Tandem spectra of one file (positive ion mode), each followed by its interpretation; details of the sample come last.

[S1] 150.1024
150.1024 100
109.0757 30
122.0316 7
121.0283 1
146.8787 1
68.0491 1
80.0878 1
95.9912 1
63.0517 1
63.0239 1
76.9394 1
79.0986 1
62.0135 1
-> Composition C8H12N3+; not identified further. A better scan would help confirm this. Confidence 0.97. It comes off at 0.3 min.
Assigned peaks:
m/z 150.1024 C8H12N3+ (precursor)
m/z 109.0757 C6H9N2+ (C2H3N lost)

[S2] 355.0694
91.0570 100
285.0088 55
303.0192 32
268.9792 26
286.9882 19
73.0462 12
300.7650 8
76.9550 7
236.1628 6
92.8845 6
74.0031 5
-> Reads as siloxane background ion. Confidence 0.95. It comes off at 0.3 min.

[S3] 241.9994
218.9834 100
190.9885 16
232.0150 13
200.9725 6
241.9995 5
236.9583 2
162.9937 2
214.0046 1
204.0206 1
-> Reads as inorganic or metal-containing ion. Confidence 0.80. It comes off at 0.6 min.

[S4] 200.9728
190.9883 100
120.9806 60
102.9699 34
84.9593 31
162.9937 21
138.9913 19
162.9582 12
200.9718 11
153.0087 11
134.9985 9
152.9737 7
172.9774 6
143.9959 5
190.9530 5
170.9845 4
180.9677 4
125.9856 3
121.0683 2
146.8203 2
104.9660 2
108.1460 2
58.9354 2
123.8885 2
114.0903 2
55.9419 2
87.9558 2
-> Reads as inorganic or metal-containing ion. Confidence 0.80. It comes off at 0.7 min.

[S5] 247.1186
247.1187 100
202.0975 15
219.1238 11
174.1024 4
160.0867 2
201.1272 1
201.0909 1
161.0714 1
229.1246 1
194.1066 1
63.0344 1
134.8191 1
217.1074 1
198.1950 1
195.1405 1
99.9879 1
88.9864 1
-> Ion C12H15N4O2+, likely [M+H]+ of C12H14N4O2; structure open. Confidence 0.74. It comes off at 0.9 min.
Assigned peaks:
m/z 247.1187 C12H15N4O2+ (precursor)
m/z 219.1238 C11H15N4O+ (CO lost)
m/z 217.1074 C11H13N4O+ (CH2O lost)
m/z 202.0975 C11H12N3O+ (CH3NO lost)
m/z 174.1024 C10H12N3+ (C2H3NO2 lost)
m/z 161.0714 C9H9N2O+ (C3H6N2O lost)
m/z 160.0867 C9H10N3+ (C3H5NO2 lost)

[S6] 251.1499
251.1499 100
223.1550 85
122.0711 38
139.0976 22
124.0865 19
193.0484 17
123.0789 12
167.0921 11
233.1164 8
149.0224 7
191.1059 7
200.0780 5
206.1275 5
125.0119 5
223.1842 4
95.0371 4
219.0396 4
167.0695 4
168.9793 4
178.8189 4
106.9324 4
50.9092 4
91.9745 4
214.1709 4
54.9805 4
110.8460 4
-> Ion C12H19N4O2+, likely [M+H]+ of C12H18N4O2; structure open. A better scan would help confirm this. Confidence 0.72. It comes off at 0.9 min.
Possible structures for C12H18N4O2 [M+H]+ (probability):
CC(=CCCO)N(C=O)Cc1cnc(C)nc1N, p=0.24
CCC(=O)C(C)N(C=O)Cc1cnc(C)nc1N (in silico), p=0.05
none of these, p=0.71
Assigned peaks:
m/z 251.1499 C12H19N4O2+ (precursor)
m/z 223.1550 C11H19N4O+ (CO lost)
m/z 206.1275 C11H16N3O+ (CH3NO lost)
m/z 167.0921 C7H11N4O+ (C5H8O lost)
m/z 139.0976 C6H11N4+ (C6H8O2 lost)
m/z 124.0865 C6H10N3+ (C6H9NO2 lost)
m/z 123.0789 C6H9N3+•
m/z 122.0711 C6H8N3+ (C6H11NO2 lost)

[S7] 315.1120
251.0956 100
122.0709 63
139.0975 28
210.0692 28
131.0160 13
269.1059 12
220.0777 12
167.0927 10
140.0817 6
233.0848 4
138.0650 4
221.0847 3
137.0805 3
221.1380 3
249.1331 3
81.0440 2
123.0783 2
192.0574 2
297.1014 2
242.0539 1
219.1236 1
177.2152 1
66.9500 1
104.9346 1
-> Tentative composition C12H19N4O4S+. Confidence 0.64. It comes off at 1.1 min.
Possible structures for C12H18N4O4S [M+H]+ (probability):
CC(=C(CCO)S(=O)O)N(C=O)Cc1cnc(C)nc1N, p=0.12
none of these, p=0.88
Assigned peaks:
m/z 269.1059 C11H17N4O2S+ (CH2O2 lost)
m/z 251.0956 C11H15N4OS+ (CH2O2 + H2O lost)
m/z 233.0848 C11H13N4S+ (CH6O4 lost)
m/z 220.0777 C10H12N4S+•
m/z 210.0692 C9H12N3OS+ (C3H7NO3 lost)
m/z 167.0927 C7H11N4O+ (C5H8O3S lost)
m/z 140.0817 C6H10N3O+ (C6H9NO3S lost)
m/z 139.0975 C6H11N4+ (C6H8O4S lost)
m/z 131.0160 C5H7O2S+ (C7H12N4O2 lost)
m/z 122.0709 C6H8N3+ (C6H11NO4S lost)

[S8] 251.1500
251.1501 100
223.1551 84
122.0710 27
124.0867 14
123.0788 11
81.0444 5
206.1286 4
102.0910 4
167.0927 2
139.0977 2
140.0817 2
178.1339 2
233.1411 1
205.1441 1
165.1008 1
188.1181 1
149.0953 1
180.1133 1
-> Ion C12H19N4O2+, likely [M+H]+ of C12H18N4O2; structure open. Confidence 0.78. It comes off at 1.1 min.
Possible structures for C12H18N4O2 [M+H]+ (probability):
CC(=CCCO)N(C=O)Cc1cnc(C)nc1N, p=0.30
CCC(=O)C(C)N(C=O)Cc1cnc(C)nc1N (in silico), p=0.06
none of these, p=0.64
Assigned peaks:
m/z 251.1501 C12H19N4O2+ (precursor)
m/z 223.1551 C11H19N4O+ (CO lost)
m/z 206.1286 C11H16N3O+ (CH3NO lost)
m/z 124.0867 C6H10N3+ (C6H9NO2 lost)
m/z 123.0788 C6H9N3+•
m/z 122.0710 C6H8N3+ (C6H11NO2 lost)
m/z 102.0910 C5H12NO+ (C7H7N3O lost)
m/z 81.0444 C4H5N2+ (C8H14N2O2 lost)

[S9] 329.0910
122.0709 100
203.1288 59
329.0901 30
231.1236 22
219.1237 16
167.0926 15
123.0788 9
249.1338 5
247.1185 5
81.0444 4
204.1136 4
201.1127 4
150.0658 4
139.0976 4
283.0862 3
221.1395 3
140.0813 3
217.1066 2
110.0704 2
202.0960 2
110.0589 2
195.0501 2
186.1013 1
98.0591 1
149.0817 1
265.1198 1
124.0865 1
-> Tentative composition C12H17N4O5S+. Confidence 0.61. It comes off at 1.1 min.
Assigned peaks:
m/z 329.0901 C12H17N4O5S+ (precursor)
m/z 249.1338 C12H17N4O2+ (SO3 lost)
m/z 247.1185 C12H15N4O2+ (H2O3S lost)
m/z 231.1236 C12H15N4O+ (H2O4S lost)
m/z 219.1237 C11H15N4O+ (CH2O4S lost)
m/z 203.1288 C11H15N4+ (CH2O5S lost)
m/z 167.0926 C7H11N4O+ (C5H6O4S lost)
m/z 122.0709 C6H8N3+
m/z 81.0444 C4H5N2+

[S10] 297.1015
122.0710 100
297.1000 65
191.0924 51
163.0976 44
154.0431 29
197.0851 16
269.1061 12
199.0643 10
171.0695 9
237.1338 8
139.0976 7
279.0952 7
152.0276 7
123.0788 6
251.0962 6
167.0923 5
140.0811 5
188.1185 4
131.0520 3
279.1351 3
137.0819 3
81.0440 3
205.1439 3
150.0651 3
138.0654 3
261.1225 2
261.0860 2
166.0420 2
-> Tentative composition C12H17N4O3S+. Confidence 0.59. It comes off at 1.3 min.
Assigned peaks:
m/z 297.1000 C12H17N4O3S+ (precursor)
m/z 269.1061 C11H17N4O2S+ (CO lost)
m/z 251.0962 C11H15N4OS+ (CH2O2 lost)
m/z 237.1338 C11H17N4O2+ (COS lost)
m/z 199.0643 C7H11N4OS+ (C5H6O2 lost)
m/z 197.0851 C8H13N4S+ (C4H4O3 lost)
m/z 191.0924 C9H11N4O+ (C3H6O2S lost)
m/z 171.0695 C6H11N4S+ (C6H6O3 lost)
m/z 167.0923 C7H11N4O+ (C5H6O2S lost)
m/z 163.0976 C8H11N4+ (C4H6O3S lost)
m/z 154.0431 C6H8N3S+ (C6H9NO3 lost)
m/z 152.0276 C6H6N3S+ (C6H11NO3 lost)
m/z 140.0811 C6H10N3O+ (C6H7NO2S lost)
m/z 139.0976 C6H11N4+ (C6H6O3S lost)
m/z 122.0710 C6H8N3+ (C6H9NO3S lost)

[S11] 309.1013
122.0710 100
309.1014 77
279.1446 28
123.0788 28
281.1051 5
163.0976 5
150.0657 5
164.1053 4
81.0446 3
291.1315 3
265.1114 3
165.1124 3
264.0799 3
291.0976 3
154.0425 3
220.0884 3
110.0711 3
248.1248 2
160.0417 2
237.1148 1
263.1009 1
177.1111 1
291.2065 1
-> Tentatively cycotiamine, CC(=C1CCOC(=O)S1)N(C=O)Cc1cnc(C)nc1N (C13H16N4O3S, [M+H]+). Confidence 0.53. It comes off at 1.4 min.
Possible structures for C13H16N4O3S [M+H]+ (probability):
cycotiamine, CC(=C1CCOC(=O)S1)N(C=O)Cc1cnc(C)nc1N, p=0.53
none of these, p=0.47
Assigned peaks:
m/z 309.1014 C13H17N4O3S+ (precursor)
m/z 281.1051 C12H17N4O2S+ (CO lost)
m/z 163.0976 C8H11N4+ (C5H6O3S lost)
m/z 150.0657 C7H8N3O+ (C6H9NO2S lost)
m/z 123.0788 C6H9N3+•
m/z 122.0710 C6H8N3+ (C7H9NO3S lost)

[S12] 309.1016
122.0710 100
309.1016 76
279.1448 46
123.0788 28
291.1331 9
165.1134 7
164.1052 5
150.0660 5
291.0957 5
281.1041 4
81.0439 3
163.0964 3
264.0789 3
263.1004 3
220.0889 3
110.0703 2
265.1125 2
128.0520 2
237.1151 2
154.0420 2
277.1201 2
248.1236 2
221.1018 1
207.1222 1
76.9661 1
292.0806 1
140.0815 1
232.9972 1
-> Tentatively cycotiamine, CC(=C1CCOC(=O)S1)N(C=O)Cc1cnc(C)nc1N (C13H16N4O3S, [M+H]+). Confidence 0.53. It comes off at 1.4 min.
Possible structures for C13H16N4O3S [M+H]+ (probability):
cycotiamine, CC(=C1CCOC(=O)S1)N(C=O)Cc1cnc(C)nc1N, p=0.53
none of these, p=0.47
Assigned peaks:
m/z 309.1016 C13H17N4O3S+ (precursor)
m/z 165.1134 C8H13N4+ (C5H4O3S lost)
m/z 150.0660 C7H8N3O+ (C6H9NO2S lost)
m/z 123.0788 C6H9N3+•
m/z 122.0710 C6H8N3+ (C7H9NO3S lost)

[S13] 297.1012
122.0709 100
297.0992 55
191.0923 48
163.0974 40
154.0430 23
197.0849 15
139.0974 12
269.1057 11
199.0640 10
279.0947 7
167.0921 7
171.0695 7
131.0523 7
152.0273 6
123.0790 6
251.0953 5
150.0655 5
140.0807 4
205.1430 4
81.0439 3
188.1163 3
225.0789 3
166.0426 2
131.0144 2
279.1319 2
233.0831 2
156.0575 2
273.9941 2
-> Ion C12H17N4O3S+, likely [M+H]+ of C12H16N4O3S; structure open. Confidence 0.73. It comes off at 1.4 min.
Assigned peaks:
m/z 297.0992 C12H17N4O3S+ (precursor)
m/z 269.1057 C11H17N4O2S+ (CO lost)
m/z 251.0953 C11H15N4OS+ (CH2O2 lost)
m/z 199.0640 C7H11N4OS+ (C5H6O2 lost)
m/z 197.0849 C8H13N4S+ (C4H4O3 lost)
m/z 191.0923 C9H11N4O+ (C3H6O2S lost)
m/z 171.0695 C6H11N4S+ (C6H6O3 lost)
m/z 167.0921 C7H11N4O+ (C5H6O2S lost)
m/z 163.0974 C8H11N4+ (C4H6O3S lost)
m/z 154.0430 C6H8N3S+ (C6H9NO3 lost)
m/z 152.0273 C6H6N3S+ (C6H11NO3 lost)
m/z 150.0655 C7H8N3O+ (C5H9NO2S lost)
m/z 139.0974 C6H11N4+ (C6H6O3S lost)
m/z 131.0523 C6H11OS+ (C6H6N4O2 lost)
m/z 122.0709 C6H8N3+ (C6H9NO3S lost)

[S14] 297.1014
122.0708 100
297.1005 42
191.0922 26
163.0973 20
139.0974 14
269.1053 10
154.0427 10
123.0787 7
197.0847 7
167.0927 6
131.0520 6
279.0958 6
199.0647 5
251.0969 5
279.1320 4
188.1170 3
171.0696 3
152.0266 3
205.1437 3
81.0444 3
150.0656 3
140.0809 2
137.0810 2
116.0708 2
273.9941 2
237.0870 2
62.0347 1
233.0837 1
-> Ion C12H17N4O3S+, likely [M+H]+ of C12H16N4O3S; structure open. Confidence 0.74. It comes off at 1.4 min.
Assigned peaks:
m/z 297.1005 C12H17N4O3S+ (precursor)
m/z 269.1053 C11H17N4O2S+ (CO lost)
m/z 199.0647 C7H11N4OS+ (C5H6O2 lost)
m/z 197.0847 C8H13N4S+ (C4H4O3 lost)
m/z 191.0922 C9H11N4O+ (C3H6O2S lost)
m/z 167.0927 C7H11N4O+ (C5H6O2S lost)
m/z 163.0973 C8H11N4+ (C4H6O3S lost)
m/z 154.0427 C6H8N3S+ (C6H9NO3 lost)
m/z 139.0974 C6H11N4+ (C6H6O3S lost)
m/z 131.0520 C6H11OS+ (C6H6N4O2 lost)
m/z 122.0708 C6H8N3+ (C6H9NO3S lost)

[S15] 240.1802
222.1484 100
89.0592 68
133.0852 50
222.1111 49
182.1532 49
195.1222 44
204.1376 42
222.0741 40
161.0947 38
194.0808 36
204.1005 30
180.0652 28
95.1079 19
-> Composition C10H26NO5+; not identified further. A better scan would help confirm this. It comes off at 1.6 min.

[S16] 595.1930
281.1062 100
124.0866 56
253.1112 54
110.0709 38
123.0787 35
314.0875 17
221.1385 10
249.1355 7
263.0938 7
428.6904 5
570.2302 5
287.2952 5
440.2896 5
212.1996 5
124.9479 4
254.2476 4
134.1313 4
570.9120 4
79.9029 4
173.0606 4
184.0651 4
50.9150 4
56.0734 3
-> By mass alone: 124.0866 C6H10N3+, 110.0709 C5H8N3+. It comes off at 1.6 min.

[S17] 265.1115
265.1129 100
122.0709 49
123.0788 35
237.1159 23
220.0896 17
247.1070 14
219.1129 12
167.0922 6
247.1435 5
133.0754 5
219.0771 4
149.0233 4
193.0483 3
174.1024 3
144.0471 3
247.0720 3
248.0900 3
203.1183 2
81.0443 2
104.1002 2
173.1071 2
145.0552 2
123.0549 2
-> Mass differences fit CO to 237.1159, CH3NO to 220.0896. Formula candidates: C12H17N4OS+ 0.60. Under C12H17N4OS+: fragments: 237.1159 C11H17N4S+, 220.0896 C11H14N3S+, 203.1183 C12H15N2O+, 174.1024 C10H12N3+, 173.1071 C11H13N2+, 167.0922 C7H11N4O+, 144.0471 C6H10NOS+, 133.0754 C8H9N2+, 122.0709 C6H8N3+, 81.0443 C4H5N2+. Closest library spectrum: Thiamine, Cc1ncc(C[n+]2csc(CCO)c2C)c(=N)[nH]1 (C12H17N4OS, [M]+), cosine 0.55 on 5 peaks; too weak to name it. It comes off at 1.6 min.

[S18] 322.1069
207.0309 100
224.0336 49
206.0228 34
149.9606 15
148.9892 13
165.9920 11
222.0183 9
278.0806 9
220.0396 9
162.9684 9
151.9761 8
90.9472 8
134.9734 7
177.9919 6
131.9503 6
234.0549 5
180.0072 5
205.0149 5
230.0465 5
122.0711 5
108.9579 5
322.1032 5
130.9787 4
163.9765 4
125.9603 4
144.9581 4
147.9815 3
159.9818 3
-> Reads as iron adduct ion (FeC12H26O6+). Confidence 0.96. It comes off at 1.7 min.

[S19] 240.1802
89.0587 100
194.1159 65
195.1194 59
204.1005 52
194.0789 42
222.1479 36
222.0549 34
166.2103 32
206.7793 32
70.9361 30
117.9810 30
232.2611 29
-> Composition C10H26NO5+; not identified further. A better scan would help confirm this. It comes off at 1.7 min.

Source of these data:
Source given for the study: environmental samples
MS platform: Q Exactive
Preparation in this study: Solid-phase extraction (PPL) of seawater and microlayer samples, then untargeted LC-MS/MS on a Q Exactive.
Sample metadata: setting: seaspray mesocosm; extract: solid-phase extraction (PPL); material: sea surface microlayer
Title: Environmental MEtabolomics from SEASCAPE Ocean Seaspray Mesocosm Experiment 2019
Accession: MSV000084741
